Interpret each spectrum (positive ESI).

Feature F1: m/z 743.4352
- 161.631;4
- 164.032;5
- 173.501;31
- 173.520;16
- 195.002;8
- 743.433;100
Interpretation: Ion formula C37H68KO12+; adduct and structure open. Another ion of the same compound would help confirm this. Retention time: 1015 s.

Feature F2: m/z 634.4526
- 85.101;22 "C6H13+"
- 87.044;14 "C4H7O2+"
- 89.059;97 "C4H9O2+"
- 107.071;3
- 119.049;2
- 119.085;2
- 121.065;33 "C8H9O+"
- 131.070;3
- 133.086;67 "C6H13O3+"
- 135.080;4 "C9H11O+"
- 135.117;2
- 147.080;21 "C10H11O+"
- 149.096;11 "C10H13O+"
- 163.111;5 "C11H15O+"
- 165.091;27 "C10H13O2+"
- 167.107;2
- 177.112;10 "C8H17O4+"
- 177.128;4
- 191.107;4 "C12H15O2+"
- 193.121;4 "C12H17O2+"
- 209.117;6 "C12H17O3+"
- 247.184;3
- 247.206;100 "C17H27O+"
- 273.221;4
- 289.252;4
- 291.232;75 "C19H31O2+"
- 291.268;3
- 372.255;2
Interpretation: [M+NH4]+ of C33H60O10; best candidate, uncertain: Nonoxynol-9, CCCCCCCCCc1ccc(OCCOCCOCCOCCOCCOCCOCCOCCOCCO)cc1. Class: Phenol ethers. Retention time: 1017 s.
Chance of each structure for C33H60O10 [M+NH4]+: Nonoxynol-9, CCCCCCCCCc1ccc(OCCOCCOCCOCCOCCOCCOCCOCCOCCO)cc1 (51%); CCC(C)CCC(CC)c1ccc(OCCOCCOCCOCCOCCOCCOCCOCCOCCO)cc1 (7%); CCC(C)CC(C)(CC)c1ccc(OCCOCCOCCOCCOCCOCCOCCOCCOCCO)cc1 (6%); CCCCCCC(C)(C)c1ccc(OCCOCCOCCOCCOCCOCCOCCOCCOCCO)cc1 (5%); not listed (31%)

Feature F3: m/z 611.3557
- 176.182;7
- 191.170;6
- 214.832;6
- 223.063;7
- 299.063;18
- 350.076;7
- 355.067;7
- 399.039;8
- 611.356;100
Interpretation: Ion formula C31H56KO9+; adduct and structure open. Another ion of the same compound would help confirm this. Retention time: 1018 s.

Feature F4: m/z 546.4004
- 85.101;21 "C6H13+"
- 87.044;8 "C4H7O2+"
- 89.059;79
- 121.064;51 "C8H9O+"
- 123.116;6 "C9H15+"
- 133.085;59
- 135.080;4 "C9H11O+"
- 147.080;18 "C10H11O+"
- 149.096;4 "C10H13O+"
- 156.907;3
- 163.111;6 "C11H15O+"
- 165.090;36 "C10H13O2+"
- 177.112;8
- 191.107;4 "C12H15O2+"
- 209.117;10 "C12H17O3+"
- 211.965;3
- 247.205;100 "C17H27O+"
- 291.232;70
- 431.913;4
- 473.416;5
Interpretation: Tentatively CCCCCCCCCc1ccc(OCCOCCOCCOCCOCCOCCOCCO)cc1 or a related isomer (C29H52O8, [M+NH4]+). Retention time: 1024 s.
Chance of each structure for C29H52O8 [M+NH4]+: CCCCCCCCCc1ccc(OCCOCCOCCOCCOCCOCCOCCO)cc1 (22%); CCCCCCC(C)(C)c1ccc(OCCOCCOCCOCCOCCOCCOCCO)cc1 (18%); not listed (60%)

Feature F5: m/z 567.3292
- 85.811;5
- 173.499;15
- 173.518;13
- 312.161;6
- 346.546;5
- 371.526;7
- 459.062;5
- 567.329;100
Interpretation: Ion formula C29H52KO8+; adduct and structure open. Another ion of the same compound would help confirm this. Retention time: 1026 s.

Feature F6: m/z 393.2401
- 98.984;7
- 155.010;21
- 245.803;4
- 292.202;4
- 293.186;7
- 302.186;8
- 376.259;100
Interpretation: Ion formula probably C19H38O6P+. Some main peaks are unassigned, so the spectrum may be mixed. Retention time: 1040 s.

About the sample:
Source: Sorghum bicolor
Mass spectrometer: Orbitrap Fusion
Strain: accession PI56
Material: root
Method: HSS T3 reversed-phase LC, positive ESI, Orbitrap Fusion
Title: Sorghum Root Metabolomics
Accession: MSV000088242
